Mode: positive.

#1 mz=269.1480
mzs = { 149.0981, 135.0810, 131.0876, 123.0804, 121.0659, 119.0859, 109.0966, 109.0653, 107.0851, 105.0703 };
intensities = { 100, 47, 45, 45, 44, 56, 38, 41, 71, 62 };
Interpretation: By mass alone: 119.0859 C9H11+, 105.0703 C8H9+. Retention time: 23.9 min.

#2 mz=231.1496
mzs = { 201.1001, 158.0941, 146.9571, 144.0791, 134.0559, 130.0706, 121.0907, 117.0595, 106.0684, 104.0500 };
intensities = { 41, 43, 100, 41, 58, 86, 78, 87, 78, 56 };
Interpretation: By mass alone: 104.0500 C7H6N+. Retention time: 23.9 min.

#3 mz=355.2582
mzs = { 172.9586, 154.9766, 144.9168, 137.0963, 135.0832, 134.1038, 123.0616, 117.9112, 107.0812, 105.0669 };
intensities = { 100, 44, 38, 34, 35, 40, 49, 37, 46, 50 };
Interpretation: By mass alone: 137.0963 C9H13O+, 107.0812 C3H11N2O2+. Retention time: 24.0 min.

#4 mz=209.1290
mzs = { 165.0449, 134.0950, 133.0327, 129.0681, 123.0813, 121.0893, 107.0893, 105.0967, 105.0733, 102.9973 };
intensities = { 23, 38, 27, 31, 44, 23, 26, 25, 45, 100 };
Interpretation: Ion formula probably C11H17N2O2+. This scan alone may not settle the call. Some main peaks are unassigned, so the spectrum may be mixed. Retention time: 24.0 min.

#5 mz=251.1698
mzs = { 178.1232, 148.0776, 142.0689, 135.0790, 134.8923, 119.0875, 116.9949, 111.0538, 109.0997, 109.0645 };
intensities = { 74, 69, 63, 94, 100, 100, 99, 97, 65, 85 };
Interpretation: No confident match or formula. Retention time: 24.0 min.

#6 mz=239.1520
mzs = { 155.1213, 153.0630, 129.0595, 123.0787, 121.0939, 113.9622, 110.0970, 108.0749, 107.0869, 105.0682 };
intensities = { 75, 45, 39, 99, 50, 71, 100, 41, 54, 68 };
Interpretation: By mass alone: 110.0970 C7H12N+. Retention time: 24.0 min.

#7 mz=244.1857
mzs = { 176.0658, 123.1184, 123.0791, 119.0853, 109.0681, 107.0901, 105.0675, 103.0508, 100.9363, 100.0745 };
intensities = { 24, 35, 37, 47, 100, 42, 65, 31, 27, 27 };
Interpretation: Unassigned. Retention time: 24.1 min.

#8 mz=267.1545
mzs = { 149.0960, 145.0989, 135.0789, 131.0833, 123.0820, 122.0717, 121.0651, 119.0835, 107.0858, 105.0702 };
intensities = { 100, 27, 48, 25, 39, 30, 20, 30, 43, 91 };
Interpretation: By mass alone: 121.0651 C8H9O+, 107.0858 C8H11+, 105.0702 C8H9+. Retention time: 24.1 min.

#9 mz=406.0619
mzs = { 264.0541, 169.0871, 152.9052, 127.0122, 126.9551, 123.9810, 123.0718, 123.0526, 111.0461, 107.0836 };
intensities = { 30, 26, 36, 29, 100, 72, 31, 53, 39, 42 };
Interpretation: No confident match or formula. Retention time: 24.1 min.

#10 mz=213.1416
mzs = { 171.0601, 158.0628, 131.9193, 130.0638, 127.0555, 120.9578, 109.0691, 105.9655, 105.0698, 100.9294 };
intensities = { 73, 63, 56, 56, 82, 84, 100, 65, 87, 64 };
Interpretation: Unknown. Retention time: 24.2 min.

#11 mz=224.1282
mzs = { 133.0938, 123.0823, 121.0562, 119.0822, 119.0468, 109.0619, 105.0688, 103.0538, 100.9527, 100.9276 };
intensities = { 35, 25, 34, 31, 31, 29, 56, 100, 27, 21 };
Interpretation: Ion formula probably C12H18NO3+. Some main peaks are unassigned, so the spectrum may be mixed. Retention time: 24.2 min.

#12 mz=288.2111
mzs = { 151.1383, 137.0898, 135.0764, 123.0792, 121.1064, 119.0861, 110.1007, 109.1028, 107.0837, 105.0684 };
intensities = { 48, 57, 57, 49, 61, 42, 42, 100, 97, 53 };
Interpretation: No annotation. Retention time: 24.2 min.

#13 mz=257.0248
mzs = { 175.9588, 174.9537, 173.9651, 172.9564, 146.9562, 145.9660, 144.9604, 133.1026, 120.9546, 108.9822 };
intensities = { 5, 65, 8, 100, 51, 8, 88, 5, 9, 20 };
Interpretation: Likely inorganic or metal-containing ion. Retention time: 24.2 min.

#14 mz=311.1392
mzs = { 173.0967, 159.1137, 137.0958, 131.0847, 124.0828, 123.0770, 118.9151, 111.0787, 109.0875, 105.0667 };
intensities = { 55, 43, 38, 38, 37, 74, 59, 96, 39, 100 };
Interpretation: Ion formula probably C18H19N2O3+. Retention time: 24.3 min.

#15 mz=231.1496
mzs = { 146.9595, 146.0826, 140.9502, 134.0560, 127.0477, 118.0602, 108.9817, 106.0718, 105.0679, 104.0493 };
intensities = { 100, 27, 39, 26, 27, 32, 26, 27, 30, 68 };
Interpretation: By mass alone: 104.0493 C7H6N+. Retention time: 24.4 min.

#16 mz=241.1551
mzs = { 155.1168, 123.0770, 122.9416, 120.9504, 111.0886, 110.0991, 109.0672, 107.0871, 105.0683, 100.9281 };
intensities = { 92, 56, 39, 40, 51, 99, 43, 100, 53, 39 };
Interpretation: Composition C12H21N2O3+; not identified further. This scan alone may not settle the call. Some main peaks are unassigned, so the spectrum may be mixed. Retention time: 24.4 min.

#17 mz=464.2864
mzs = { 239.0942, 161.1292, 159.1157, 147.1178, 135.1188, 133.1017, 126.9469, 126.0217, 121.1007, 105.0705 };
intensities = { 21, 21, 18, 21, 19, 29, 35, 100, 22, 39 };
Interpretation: By mass alone: 133.1017 C10H13+, 105.0705 C8H9+. Retention time: 24.4 min.

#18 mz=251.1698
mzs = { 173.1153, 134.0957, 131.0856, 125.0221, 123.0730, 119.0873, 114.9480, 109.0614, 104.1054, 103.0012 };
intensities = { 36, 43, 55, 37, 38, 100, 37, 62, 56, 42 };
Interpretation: Not annotated. Retention time: 24.4 min.

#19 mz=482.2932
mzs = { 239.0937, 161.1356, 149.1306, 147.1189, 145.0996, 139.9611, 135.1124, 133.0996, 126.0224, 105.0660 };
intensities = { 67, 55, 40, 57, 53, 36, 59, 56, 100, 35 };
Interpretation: Ion formula probably C26H44NO5S+. Another ion of the same compound would help confirm this. Some main peaks are unassigned, so the spectrum may be mixed. Retention time: 24.4 min.

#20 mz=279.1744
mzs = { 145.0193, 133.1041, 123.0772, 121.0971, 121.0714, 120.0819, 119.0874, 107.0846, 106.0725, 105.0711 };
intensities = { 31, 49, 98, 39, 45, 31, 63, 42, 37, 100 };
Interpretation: By mass alone: 121.0971 C4H13N2O2+. Retention time: 24.5 min.

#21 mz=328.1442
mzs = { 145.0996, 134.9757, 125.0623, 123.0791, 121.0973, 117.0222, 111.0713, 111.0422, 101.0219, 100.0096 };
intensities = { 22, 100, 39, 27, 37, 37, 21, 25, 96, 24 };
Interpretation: By mass alone: 121.0973 C4H13N2O2+. Retention time: 24.5 min.

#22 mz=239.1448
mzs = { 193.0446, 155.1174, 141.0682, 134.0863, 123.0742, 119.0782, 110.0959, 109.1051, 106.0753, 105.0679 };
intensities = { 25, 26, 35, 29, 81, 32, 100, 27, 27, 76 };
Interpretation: Unassigned. Retention time: 24.6 min.

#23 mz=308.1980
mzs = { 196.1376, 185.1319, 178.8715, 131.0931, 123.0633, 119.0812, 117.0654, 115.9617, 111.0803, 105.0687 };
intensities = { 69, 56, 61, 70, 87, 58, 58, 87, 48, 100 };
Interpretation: By mass alone: 119.0812 C4H11N2O2+, 111.0803 C7H11O+. Retention time: 24.6 min.

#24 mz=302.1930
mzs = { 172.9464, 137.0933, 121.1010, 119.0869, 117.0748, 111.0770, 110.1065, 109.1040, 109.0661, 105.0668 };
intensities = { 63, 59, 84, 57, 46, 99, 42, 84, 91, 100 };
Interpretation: By mass alone: 121.1010 C9H13+. Retention time: 24.6 min.

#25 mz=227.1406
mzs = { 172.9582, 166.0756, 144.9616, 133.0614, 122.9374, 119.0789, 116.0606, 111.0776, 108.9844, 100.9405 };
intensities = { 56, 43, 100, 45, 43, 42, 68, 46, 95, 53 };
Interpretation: Not annotated. Retention time: 24.7 min.

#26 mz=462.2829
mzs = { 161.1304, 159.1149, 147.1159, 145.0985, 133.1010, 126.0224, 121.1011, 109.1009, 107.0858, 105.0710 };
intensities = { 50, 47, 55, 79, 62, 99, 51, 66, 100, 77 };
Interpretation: By mass alone: 133.1010 C10H13+, 121.1011 C9H13+, 109.1009 C8H13+, 107.0858 C8H11+. Retention time: 24.7 min.

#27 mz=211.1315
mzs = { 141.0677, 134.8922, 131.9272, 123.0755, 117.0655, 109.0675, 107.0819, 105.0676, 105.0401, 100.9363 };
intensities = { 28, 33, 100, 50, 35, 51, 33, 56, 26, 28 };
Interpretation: No confident match or formula. Retention time: 24.7 min.

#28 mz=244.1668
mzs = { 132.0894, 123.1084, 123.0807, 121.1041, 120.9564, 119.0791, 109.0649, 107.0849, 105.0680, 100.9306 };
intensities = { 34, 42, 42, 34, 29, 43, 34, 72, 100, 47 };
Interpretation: By mass alone: 109.0649 C7H9O+. Retention time: 24.8 min.

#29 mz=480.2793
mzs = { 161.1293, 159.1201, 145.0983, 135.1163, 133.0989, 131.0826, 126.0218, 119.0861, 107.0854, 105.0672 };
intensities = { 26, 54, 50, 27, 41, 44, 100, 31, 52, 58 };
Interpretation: Composition C26H42NO5S+; not identified further. This scan alone may not settle the call. Retention time: 24.8 min.

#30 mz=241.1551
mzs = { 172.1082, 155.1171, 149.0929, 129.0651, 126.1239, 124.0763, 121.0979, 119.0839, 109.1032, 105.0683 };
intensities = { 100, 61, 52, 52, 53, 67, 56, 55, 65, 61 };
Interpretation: Composition C12H21N2O3+; not identified further. This scan alone may not settle the call. Some main peaks are unassigned, so the spectrum may be mixed. Retention time: 24.8 min.

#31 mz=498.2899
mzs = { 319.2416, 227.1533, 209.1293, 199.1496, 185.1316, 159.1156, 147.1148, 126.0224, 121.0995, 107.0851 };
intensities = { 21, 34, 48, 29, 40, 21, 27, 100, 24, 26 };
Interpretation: Composition C26H44NO6S+; not identified further. This scan alone may not settle the call. Retention time: 24.9 min.

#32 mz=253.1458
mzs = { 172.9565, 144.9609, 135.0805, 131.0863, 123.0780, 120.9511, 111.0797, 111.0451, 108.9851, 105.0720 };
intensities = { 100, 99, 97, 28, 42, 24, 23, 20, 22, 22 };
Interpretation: Unassigned. Retention time: 24.9 min.

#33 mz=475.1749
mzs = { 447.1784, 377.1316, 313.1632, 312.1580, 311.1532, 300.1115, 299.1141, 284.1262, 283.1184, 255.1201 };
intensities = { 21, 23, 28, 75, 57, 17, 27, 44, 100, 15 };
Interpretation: Ion formula probably C21H27N6O5S+. This scan alone may not settle the call. Retention time: 24.9 min.
Structure candidates for C21H26N6O5S [M+H]+, most likely first: CCCc1nc(C)c2c(=O)[nH]c(-c3cc(S(=O)(=O)N4CCNC(=O)C4)ccc3OCC)nn12 (29%); none of these (71%)

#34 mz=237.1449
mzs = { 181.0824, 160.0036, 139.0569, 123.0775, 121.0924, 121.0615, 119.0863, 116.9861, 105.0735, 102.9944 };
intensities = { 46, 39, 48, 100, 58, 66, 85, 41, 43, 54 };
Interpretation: Precursor loses C4H8 to 181.0824. Retention time: 25.0 min.

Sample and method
Listed for the study as a whole: rat, mouse
MS platform: 6530 QTOF/MS
Preparation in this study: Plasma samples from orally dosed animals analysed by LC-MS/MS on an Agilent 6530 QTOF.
Time: 2 h
Material: plasma
Data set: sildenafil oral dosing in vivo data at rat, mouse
Tags: sildenafil, in vivo, oral dosing, rat, mouse
Accession: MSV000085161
